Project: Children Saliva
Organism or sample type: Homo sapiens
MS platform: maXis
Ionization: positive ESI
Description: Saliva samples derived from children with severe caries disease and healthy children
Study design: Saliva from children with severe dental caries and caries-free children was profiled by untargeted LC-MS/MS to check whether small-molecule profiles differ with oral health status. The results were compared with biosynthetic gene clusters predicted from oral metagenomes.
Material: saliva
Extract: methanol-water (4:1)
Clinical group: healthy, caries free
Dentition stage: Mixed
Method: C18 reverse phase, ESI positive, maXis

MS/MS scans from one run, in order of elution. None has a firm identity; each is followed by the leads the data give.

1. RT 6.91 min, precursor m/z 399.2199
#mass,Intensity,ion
125.0966,0.16,C8H13O+
157.0303,0.10,C5H10NaO2S+
193.0881,0.12,C8H17O3S+
251.0961,0.11,C10H19O5S+
257.2061,0.08,
267.1393,0.09,C13H24NaO2S+
267.1616,0.12,C12H27O4S+
285.1714,0.12,C15H25O5+
337.2372,0.29,
340.2024,0.14,
352.2833,0.06,
357.2051,0.32,C17H34NaO4S+
357.2468,0.22,
359.2082,0.09,
377.9999,0.05,
397.2622,0.28,
397.3352,0.15,
399.2173,1.00,C19H36NaO5S+ (precursor)
Annotation: Best ion formula, uncertain: C19H36NaO5S+. This ion alone may not settle the call. Confidence 0.69.

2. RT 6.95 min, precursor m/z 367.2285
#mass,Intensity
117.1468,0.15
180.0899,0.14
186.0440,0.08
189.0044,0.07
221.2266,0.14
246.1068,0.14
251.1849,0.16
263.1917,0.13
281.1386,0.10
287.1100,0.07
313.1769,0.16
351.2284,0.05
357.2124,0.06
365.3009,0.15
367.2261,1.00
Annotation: Best ion formula, uncertain: C24H31O3+. This scan alone may not settle the call.

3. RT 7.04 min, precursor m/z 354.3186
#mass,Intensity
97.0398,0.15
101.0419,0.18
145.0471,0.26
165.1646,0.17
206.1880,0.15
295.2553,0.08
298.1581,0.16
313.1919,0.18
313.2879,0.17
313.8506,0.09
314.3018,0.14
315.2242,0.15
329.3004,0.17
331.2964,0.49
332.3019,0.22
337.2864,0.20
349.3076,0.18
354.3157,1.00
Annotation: Low-mass fragments fit 165.1646 C12H21+, 97.0398 C4H5N2O+.

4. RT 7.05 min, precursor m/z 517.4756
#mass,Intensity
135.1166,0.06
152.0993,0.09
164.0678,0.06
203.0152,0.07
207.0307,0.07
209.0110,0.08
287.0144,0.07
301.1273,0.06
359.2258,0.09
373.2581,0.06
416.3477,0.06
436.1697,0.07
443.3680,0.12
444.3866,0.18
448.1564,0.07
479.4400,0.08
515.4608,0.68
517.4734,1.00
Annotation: Low-mass fragments fit 135.1166 C10H15+.

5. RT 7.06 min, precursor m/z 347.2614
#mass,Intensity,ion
97.1007,0.11,C7H13+
104.9997,0.99,C3H5O2S+
109.1059,0.12,
123.0124,0.58,
125.0079,0.11,
135.1144,0.11,
139.9853,0.10,
159.0470,0.46,C7H11O2S+
160.0478,0.12,
177.0581,0.19,C7H13O3S+
224.0629,0.13,
273.1923,0.13,
291.1995,1.00,C15H31O3S+
292.2063,0.13,
331.2719,0.12,
345.1862,0.13,
345.2429,0.32,
347.2597,0.53,C19H39O3S+ (precursor)
Annotation: C19H39O3S+; most likely C19H38O3S as [M+H]+. No structure assigned. This scan alone may not settle the call. Confidence 0.85.

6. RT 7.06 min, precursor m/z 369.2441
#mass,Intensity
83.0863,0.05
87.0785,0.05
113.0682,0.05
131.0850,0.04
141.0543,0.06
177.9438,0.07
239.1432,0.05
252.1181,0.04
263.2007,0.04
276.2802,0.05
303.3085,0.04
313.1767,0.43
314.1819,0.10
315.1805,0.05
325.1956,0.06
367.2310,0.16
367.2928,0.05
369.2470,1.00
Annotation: Low-mass fragments fit 131.0850 C10H11+, 83.0863 C6H11+.

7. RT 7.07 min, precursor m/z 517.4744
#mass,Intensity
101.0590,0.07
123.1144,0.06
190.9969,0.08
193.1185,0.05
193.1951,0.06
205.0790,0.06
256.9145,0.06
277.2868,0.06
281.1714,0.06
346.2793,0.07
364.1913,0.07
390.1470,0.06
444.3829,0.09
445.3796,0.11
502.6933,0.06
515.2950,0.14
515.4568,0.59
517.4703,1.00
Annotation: Tentative formulas, best first: C33H61N2O2+ 0.18.

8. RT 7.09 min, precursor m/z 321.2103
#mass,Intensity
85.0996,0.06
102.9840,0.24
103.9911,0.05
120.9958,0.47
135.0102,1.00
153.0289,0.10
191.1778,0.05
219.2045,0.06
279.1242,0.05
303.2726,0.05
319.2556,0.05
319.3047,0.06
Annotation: Tentative formulas, best first: C16H33O4S+ 0.44.

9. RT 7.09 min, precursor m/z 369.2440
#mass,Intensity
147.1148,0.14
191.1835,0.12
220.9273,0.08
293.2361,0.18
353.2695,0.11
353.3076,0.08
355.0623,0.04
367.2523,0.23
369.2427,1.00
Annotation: The ion is C19H38NaO3S+. This ion alone may not settle the call.

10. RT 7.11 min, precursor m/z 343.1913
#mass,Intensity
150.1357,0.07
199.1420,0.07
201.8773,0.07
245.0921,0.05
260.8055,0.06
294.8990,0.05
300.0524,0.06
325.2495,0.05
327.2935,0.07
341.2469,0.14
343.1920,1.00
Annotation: The ion is C16H32NaO4S+. This ion alone may not settle the call.

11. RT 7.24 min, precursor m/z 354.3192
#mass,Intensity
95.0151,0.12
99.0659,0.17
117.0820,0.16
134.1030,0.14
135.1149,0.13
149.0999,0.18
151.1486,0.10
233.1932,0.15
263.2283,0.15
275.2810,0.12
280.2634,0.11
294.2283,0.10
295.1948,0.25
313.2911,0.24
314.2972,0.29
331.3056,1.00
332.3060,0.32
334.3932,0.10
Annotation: Low-mass fragments fit 151.1486 C11H19+, 99.0659 C3H7N4+.

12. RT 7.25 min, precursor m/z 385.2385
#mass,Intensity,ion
175.0137,0.01,
329.1753,0.34,C15H30NaO4S+
330.1790,0.08,
331.1970,0.02,
383.2307,0.02,
385.2373,1.00,
Annotation: C19H38NaO4S+; most likely C19H38O4S as [M+Na]+. No structure assigned. This ion alone may not settle the call. Confidence 0.81.

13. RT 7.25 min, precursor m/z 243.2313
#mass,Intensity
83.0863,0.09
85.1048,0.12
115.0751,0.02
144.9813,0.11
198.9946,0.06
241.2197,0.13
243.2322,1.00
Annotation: The ion is C15H31O2+. This scan alone may not settle the call.

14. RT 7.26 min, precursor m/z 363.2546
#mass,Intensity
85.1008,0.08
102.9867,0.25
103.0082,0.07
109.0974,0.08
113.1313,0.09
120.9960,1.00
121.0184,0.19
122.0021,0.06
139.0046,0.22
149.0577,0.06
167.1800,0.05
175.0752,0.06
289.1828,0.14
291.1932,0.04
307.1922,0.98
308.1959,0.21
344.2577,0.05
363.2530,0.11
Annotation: Losses from the precursor: C4H8 to 307.1922. Low-mass fragments fit 167.1800 C12H23+, 113.1313 C8H17+, 85.1008 C6H13+.

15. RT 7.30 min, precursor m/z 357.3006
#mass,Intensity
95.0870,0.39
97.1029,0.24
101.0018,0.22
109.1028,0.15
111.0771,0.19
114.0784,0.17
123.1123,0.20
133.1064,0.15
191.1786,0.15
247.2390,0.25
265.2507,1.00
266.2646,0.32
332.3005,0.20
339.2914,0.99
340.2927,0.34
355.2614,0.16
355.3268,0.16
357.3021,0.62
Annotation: C21H41O4+; most likely C21H40O4 as [M+H]+. No structure assigned.

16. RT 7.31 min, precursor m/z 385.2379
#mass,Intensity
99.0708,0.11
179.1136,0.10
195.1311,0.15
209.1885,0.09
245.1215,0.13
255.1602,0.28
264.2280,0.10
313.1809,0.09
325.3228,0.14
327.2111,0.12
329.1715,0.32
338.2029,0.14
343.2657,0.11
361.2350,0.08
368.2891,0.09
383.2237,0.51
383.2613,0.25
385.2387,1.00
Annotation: Best ion formula, uncertain: C19H38NaO4S+. This ion alone may not settle the call.

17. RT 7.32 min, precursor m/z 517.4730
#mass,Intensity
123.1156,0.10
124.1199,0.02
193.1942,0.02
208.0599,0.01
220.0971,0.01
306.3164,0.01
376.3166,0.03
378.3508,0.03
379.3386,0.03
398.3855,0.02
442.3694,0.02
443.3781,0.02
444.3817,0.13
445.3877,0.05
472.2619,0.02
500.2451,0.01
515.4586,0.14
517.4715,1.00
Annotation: Tentative formulas, best first: C33H61N2O2+ 0.49.

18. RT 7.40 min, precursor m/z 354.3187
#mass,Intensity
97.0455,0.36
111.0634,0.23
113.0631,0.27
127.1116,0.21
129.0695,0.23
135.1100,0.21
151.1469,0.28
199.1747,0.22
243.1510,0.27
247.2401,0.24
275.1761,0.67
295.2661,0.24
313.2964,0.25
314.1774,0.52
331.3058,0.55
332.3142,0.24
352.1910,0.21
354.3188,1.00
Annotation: Low-mass fragments fit 129.0695 C10H9+.

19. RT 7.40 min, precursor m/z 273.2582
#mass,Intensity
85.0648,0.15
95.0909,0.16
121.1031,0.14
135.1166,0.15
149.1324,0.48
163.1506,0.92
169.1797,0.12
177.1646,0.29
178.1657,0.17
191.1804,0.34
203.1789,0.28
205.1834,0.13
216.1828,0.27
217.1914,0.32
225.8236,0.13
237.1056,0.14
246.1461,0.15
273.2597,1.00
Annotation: The ion is C20H33+. Much of the strong signal is not assigned to this ion.

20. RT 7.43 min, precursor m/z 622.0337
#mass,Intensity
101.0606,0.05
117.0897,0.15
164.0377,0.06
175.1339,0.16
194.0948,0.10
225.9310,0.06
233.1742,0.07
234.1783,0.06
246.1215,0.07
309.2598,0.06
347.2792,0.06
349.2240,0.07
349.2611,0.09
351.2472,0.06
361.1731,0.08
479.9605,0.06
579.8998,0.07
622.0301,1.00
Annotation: Low-mass fragments fit 101.0606 C5H9O2+.

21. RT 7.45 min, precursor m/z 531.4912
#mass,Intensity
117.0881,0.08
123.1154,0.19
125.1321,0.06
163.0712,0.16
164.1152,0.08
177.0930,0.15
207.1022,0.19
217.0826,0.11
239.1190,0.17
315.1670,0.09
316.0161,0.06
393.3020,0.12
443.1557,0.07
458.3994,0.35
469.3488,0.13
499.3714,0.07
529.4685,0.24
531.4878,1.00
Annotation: Best ion formula, uncertain: C34H63N2O2+. This scan alone may not settle the call.

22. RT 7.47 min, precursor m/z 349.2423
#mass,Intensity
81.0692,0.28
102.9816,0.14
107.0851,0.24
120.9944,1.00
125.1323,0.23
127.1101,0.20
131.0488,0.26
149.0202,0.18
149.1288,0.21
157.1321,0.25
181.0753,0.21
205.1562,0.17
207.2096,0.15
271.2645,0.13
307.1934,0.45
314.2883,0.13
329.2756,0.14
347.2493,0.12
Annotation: Losses from the precursor: C3H6 to 307.1934. Low-mass fragments fit 125.1323 C9H17+, 107.0851 C8H11+, 81.0692 C6H9+.

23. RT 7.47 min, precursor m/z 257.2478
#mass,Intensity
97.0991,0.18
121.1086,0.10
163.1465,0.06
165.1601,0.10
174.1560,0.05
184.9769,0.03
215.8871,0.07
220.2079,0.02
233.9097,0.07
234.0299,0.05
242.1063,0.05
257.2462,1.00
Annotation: Best ion formula, uncertain: C16H33O2+.

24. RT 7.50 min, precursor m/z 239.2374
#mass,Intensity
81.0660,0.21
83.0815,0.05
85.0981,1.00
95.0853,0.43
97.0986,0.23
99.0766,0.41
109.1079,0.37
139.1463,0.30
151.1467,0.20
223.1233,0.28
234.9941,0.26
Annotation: The ion is C16H31O+. This scan alone may not settle the call. Much of the strong signal is not assigned to this ion.

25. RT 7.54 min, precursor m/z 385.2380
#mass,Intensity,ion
329.1754,1.00,C20H25O4+
330.1783,0.14,
385.2382,0.35,C24H33O4+ (precursor)
Annotation: Best ion formula, uncertain: C24H33O4+. This scan alone may not settle the call. Confidence 0.79.
